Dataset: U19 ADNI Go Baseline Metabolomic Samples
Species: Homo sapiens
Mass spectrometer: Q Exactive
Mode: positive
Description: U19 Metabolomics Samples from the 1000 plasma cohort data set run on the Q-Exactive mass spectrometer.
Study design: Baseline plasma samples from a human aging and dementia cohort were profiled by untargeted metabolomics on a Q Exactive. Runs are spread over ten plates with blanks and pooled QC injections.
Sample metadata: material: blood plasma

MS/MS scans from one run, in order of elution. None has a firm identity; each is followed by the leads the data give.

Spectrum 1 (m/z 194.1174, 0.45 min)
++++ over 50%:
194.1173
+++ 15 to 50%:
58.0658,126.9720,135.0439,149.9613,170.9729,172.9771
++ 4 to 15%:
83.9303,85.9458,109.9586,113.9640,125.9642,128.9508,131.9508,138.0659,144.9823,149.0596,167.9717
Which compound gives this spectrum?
Ion formula C11H16NO2+; adduct and structure open. This scan alone may not settle the call.

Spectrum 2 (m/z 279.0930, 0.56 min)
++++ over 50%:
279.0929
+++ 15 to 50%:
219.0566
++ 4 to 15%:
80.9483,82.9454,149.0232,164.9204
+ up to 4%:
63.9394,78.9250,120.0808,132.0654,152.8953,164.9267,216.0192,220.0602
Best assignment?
Small ions: 120.0808 C8H10N+. Formula: undetermined. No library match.

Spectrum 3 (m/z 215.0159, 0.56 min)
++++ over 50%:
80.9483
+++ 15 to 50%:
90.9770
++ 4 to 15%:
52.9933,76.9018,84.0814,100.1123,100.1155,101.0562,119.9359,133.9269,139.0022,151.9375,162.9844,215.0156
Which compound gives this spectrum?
Reads as inorganic or metal-containing ion.
